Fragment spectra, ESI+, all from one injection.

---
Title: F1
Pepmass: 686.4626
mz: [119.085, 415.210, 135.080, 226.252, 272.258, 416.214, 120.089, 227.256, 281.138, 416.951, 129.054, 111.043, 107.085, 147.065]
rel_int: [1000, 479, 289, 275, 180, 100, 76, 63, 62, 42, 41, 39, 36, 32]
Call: Candidate ion formulas, none certain: C40H64NO8+ 0.22. Observed at 633 s.

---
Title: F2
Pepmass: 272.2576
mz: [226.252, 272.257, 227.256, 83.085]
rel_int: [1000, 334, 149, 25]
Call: [M+H]+ of C16H33NO2; a weak lead is 2-aminohexadecanoic acid, CCCCCCCCCCCCCCC(N)C(=O)O or something close to it. Class: Carboxylic acids and derivatives. Estimated probability 0.53. Observed at 647 s.
Possible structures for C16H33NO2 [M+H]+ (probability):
- 2-aminohexadecanoic acid, CCCCCCCCCCCCCCC(N)C(=O)O, p=0.53
- not listed, p=0.47
Fragment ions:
- 272.257: C16H34NO2+ (precursor)
- 226.252: C15H32N+

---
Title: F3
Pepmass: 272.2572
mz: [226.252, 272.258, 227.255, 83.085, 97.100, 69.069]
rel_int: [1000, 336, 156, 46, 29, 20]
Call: [M+H]+ of C16H33NO2; a weak lead is 2-aminohexadecanoic acid, CCCCCCCCCCCCCCC(N)C(=O)O or something close to it. Estimated probability 0.53. Observed at 630 s.
Possible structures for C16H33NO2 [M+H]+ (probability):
- 2-aminohexadecanoic acid, CCCCCCCCCCCCCCC(N)C(=O)O, p=0.53
- not listed, p=0.47
Fragment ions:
- 272.258: C16H34NO2+ (precursor)
- 226.252: C15H32N+
- 83.085: C6H11+

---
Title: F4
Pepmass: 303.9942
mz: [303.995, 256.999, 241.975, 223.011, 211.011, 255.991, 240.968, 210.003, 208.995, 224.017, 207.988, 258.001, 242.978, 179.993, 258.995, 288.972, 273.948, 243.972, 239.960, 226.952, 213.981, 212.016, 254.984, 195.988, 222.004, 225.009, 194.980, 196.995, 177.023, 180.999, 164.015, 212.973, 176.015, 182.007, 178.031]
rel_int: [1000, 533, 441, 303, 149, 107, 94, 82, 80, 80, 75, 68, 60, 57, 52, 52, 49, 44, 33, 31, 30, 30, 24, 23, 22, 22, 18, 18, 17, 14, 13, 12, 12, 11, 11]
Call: Mass differences fit CH4S to 255.991. Candidate ion formulas, none certain: C10H10NO6S2+ 0.33. Observed at 647 s.

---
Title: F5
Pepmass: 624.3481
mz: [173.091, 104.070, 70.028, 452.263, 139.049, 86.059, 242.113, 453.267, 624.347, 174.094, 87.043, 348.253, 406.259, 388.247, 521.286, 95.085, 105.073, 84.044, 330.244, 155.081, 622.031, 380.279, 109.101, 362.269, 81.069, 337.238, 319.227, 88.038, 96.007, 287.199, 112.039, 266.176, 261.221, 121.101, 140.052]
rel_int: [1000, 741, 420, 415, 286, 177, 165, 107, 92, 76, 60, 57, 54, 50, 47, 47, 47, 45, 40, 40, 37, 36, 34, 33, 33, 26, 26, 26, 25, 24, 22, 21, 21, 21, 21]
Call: Small ions: 104.070 C4H10NO2+, 87.043 C4H7O2+, 86.059 C4H8NO+, 70.028 C3H4NO+. Candidate ion formulas, none certain: C34H51NNaO8+ 0.08. Observed at 653 s.

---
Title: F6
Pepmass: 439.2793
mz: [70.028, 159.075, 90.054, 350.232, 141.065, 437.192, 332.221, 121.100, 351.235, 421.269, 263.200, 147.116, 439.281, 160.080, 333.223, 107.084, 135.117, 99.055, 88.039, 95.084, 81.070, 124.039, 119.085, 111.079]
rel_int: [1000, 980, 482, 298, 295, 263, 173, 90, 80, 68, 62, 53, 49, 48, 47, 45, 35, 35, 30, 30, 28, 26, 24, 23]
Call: Best ion formula, uncertain: C23H39N2O6+. Estimated probability 0.88. Observed at 640 s.
Fragment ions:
- 439.281: C23H39N2O6+ (precursor)
- 421.269: C23H37N2O5+
- 350.232: C20H32NO4+
- 332.221: C20H30NO3+
- 263.200: C17H27O2+
- 159.075: C6H11N2O3+
- 147.116: C11H15+
- 141.065: C6H9N2O2+
- 121.100: C9H13+
- 107.084: C8H11+
- 90.054: C3H8NO2+
- 70.028: C3H4NO+

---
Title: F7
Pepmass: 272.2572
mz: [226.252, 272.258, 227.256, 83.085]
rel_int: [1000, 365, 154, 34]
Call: [M+H]+ of C16H33NO2; a weak lead is 2-aminohexadecanoic acid, CCCCCCCCCCCCCCC(N)C(=O)O or something close to it. Class: Carboxylic acids and derivatives. Estimated probability 0.53. Observed at 629 s.
Possible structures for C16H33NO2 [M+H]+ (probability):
- 2-aminohexadecanoic acid, CCCCCCCCCCCCCCC(N)C(=O)O, p=0.53
- not listed, p=0.47
Fragment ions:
- 272.258: C16H34NO2+ (precursor)
- 226.252: C15H32N+

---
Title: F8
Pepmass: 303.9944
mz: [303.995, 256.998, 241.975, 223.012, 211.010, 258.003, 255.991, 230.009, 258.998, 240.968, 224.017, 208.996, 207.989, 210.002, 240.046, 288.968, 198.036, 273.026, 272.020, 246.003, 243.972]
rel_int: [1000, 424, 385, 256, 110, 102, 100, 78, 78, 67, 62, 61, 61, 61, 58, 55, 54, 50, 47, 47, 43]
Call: Mass differences fit CH4S to 255.991, C2H4O2 to 243.972. Candidate ion formulas, none certain: C10H10NO6S2+ 0.15. Observed at 657 s.

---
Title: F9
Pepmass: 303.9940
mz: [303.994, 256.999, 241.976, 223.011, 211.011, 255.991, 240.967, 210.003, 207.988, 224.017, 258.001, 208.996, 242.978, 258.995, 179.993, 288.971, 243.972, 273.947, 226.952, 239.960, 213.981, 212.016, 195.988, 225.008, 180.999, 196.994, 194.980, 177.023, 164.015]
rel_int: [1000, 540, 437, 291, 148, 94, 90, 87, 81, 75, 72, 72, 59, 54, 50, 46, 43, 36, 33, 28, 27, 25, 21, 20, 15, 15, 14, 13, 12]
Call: Mass differences fit CH4S to 255.991. Candidate ion formulas, none certain: C10H10NO6S2+ 0.49. Observed at 650 s.

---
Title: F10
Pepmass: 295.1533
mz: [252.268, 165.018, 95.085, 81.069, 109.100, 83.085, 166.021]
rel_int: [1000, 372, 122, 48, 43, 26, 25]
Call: C16H23O5+; most likely C16H22O5 as [M+H]+. No structure assigned. Some main peaks are unassigned, so the spectrum may be mixed. Observed at 661 s.

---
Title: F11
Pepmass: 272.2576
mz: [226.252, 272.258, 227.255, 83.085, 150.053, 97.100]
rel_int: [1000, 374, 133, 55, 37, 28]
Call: [M+H]+ of C16H33NO2; a weak lead is 2-aminohexadecanoic acid, CCCCCCCCCCCCCCC(N)C(=O)O or something close to it. Class: Carboxylic acids and derivatives. Estimated probability 0.53. Observed at 646 s.
Possible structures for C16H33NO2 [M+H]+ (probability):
- 2-aminohexadecanoic acid, CCCCCCCCCCCCCCC(N)C(=O)O, p=0.53
- not listed, p=0.47
Fragment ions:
- 272.258: C16H34NO2+ (precursor)
- 226.252: C15H32N+
- 83.085: C6H11+

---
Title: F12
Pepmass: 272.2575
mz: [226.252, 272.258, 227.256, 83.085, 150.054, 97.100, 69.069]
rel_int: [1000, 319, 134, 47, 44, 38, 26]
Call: [M+H]+ of C16H33NO2; a weak lead is 2-aminohexadecanoic acid, CCCCCCCCCCCCCCC(N)C(=O)O or something close to it. Estimated probability 0.53. Observed at 644 s.
Possible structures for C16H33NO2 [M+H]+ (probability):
- 2-aminohexadecanoic acid, CCCCCCCCCCCCCCC(N)C(=O)O, p=0.53
- not listed, p=0.47
Fragment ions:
- 272.258: C16H34NO2+ (precursor)
- 226.252: C15H32N+
- 83.085: C6H11+

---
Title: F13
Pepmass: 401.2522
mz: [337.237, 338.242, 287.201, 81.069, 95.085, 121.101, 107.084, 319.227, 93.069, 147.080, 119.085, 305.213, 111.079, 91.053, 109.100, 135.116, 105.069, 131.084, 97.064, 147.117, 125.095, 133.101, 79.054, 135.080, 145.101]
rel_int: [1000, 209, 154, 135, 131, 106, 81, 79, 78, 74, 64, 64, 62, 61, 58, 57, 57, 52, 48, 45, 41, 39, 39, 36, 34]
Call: C21H37O7+; most likely C21H36O7 as [M+H]+. No structure assigned. Estimated probability 0.78. Observed at 626 s.
Fragment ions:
- 337.237: C20H33O4+
- 319.227: C20H31O3+
- 287.201: C19H27O2+
- 147.117: C11H15+
- 147.080: C10H11O+
- 135.116: C10H15+
- 131.084: C10H11+
- 125.095: C8H13O+
- 121.101: C9H13+
- 119.085: C9H11+
- 111.079: C7H11O+
- 109.100: C8H13+
- 107.084: C8H11+
- 105.069: C8H9+
- 97.064: C6H9O+
- 95.085: C7H11+
- 93.069: C7H9+
- 91.053: C7H7+
- 81.069: C6H9+

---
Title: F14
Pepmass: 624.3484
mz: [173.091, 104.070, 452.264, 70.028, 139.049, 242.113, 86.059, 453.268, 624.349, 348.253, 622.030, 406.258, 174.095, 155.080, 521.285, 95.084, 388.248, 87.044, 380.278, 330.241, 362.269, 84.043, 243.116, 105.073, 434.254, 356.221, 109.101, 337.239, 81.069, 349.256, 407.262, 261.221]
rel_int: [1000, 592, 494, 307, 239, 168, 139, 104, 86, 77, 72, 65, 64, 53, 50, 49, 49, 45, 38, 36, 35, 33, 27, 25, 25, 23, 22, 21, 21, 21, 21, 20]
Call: Small ions: 104.070 C4H10NO2+, 86.059 C4H8NO+, 70.028 C3H4NO+. Observed at 650 s.

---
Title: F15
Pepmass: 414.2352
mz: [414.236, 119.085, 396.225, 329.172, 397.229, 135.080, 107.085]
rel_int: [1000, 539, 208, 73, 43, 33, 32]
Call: C21H33N3NaO4+; most likely C21H33N3O4 as [M+Na]+. No structure assigned. Another ion of the same compound would help confirm this. Estimated probability 0.80. Observed at 649 s.
Fragment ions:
- 414.236: C21H33N3NaO4+ (precursor)
- 396.225: C21H31N3NaO3+
- 135.080: C9H11O+
- 119.085: C9H11+
- 107.085: C8H11+

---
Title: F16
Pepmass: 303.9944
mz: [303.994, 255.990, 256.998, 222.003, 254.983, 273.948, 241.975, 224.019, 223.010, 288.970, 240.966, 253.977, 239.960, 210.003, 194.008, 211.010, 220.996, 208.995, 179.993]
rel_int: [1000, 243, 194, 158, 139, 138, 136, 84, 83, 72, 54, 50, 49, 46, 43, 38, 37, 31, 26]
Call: Mass differences fit CH4S to 255.990. Candidate ion formulas, none certain: C10H10NO6S2+ 0.34. Observed at 645 s.

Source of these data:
Organism: Burkholderia
MS platform: impact
Strain: Burkholderia cenocepacia J2315
Extract: ethyl acetate
Medium: LB
Time: 48 h
Dataset: Burkholderia trimethoprim LB
Tags: Burkholderia, Trimethoprim
Repository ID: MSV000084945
